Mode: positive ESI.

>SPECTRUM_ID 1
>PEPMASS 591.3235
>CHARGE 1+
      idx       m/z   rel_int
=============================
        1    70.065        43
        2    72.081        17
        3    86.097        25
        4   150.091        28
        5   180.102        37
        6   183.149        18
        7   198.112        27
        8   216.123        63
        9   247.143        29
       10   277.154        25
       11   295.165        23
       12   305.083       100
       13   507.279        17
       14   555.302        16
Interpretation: Ion formula probably C26H47N4O11+. This ion alone may not settle the call. (p = 0.69). tR 109 s.
Peak assignments: 555.302 = C26H43N4O9+; 295.165 = C15H23N2O4+; 277.154 = C15H21N2O3+; 247.143 = C14H19N2O2+; 216.123 = C10H18NO4+; 198.112 = C10H16NO3+; 183.149 = C10H19N2O+; 180.102 = C10H14NO2+; 150.091 = C9H12NO+; 86.097 = C5H12N+; 72.081 = C4H10N+; 70.065 = C4H8N+

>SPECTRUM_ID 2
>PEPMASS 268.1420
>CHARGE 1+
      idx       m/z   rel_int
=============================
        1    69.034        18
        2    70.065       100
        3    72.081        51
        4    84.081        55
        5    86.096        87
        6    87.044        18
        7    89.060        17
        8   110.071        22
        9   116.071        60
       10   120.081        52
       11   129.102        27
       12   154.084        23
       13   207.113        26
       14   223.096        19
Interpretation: Low-mass fragments fit 120.081 C8H10N+, 116.071 C5H10NO2+, 110.071 C5H8N3+, 89.060 C4H9O2+, 87.044 C4H7O2+, 86.096 C5H12N+, 84.081 C5H10N+, 72.081 C4H10N+, 70.065 C4H8N+, 69.034 C4H5O+. Formula: undetermined. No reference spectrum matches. tR 115 s.

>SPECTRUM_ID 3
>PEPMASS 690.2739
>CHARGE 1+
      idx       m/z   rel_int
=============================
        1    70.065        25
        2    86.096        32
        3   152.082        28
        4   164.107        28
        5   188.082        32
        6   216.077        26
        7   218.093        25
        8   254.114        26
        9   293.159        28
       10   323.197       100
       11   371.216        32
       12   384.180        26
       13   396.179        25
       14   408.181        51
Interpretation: Low-mass fragments fit 152.082 C7H10N3O+, 86.096 C5H12N+, 70.065 C4H8N+. Formula: undetermined. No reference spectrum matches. tR 115 s.

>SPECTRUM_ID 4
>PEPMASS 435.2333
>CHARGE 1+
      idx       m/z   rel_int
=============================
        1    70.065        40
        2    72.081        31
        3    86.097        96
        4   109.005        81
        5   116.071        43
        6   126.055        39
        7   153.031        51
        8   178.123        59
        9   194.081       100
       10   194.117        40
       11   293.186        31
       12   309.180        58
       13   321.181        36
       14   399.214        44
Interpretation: Losses from the precursor: 2 H2O to 399.214. Low-mass fragments fit 126.055 C6H8NO2+, 116.071 C5H10NO2+, 86.097 C5H12N+, 72.081 C4H10N+, 70.065 C4H8N+. Formula: undetermined. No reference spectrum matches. tR 120 s.

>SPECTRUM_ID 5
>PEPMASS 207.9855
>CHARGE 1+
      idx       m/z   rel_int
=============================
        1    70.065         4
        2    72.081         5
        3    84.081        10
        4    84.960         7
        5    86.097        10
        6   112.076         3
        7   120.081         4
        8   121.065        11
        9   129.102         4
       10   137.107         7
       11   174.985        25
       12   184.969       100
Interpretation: Likely calcium adduct ion: CaC6H6N3OS+. (p = 0.63). tR 127 s.

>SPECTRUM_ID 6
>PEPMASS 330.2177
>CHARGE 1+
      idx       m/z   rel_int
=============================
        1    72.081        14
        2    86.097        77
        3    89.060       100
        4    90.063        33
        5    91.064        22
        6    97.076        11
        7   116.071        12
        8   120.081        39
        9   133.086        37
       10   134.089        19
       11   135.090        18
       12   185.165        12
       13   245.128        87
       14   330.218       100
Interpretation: Low-mass fragments fit 120.081 C8H10N+, 116.071 C5H10NO2+, 97.076 C5H9N2+, 89.060 C4H9O2+, 86.097 C5H12N+, 72.081 C4H10N+. Formula: undetermined. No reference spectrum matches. tR 131 s.

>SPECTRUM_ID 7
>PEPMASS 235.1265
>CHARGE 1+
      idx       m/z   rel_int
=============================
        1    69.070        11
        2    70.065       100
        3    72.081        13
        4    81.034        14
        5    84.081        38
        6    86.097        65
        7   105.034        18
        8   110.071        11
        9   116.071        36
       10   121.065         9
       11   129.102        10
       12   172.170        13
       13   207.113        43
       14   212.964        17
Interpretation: Low-mass fragments fit 110.071 C5H8N3+, 84.081 C5H10N+, 72.081 C4H10N+, 70.065 C4H8N+, 69.070 C5H9+. Formula: undetermined. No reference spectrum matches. tR 135 s.

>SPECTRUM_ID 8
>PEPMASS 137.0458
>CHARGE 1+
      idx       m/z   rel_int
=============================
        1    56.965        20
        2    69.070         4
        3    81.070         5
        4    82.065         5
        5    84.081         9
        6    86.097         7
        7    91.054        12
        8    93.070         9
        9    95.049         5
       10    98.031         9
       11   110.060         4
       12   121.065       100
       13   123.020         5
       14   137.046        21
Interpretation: Ion formula probably C5H5N4O+. Some main peaks are unassigned, so the spectrum may be mixed. tR 136 s.

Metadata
Species: Homo sapiens
MS platform: Q Exactive
Study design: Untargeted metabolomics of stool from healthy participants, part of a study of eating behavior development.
Extract: ethanol-water (9:1)
Method: C18 RP-UHPLC, Q Exactive, positive mode
Material: stool
Clinical group: healthy
Title: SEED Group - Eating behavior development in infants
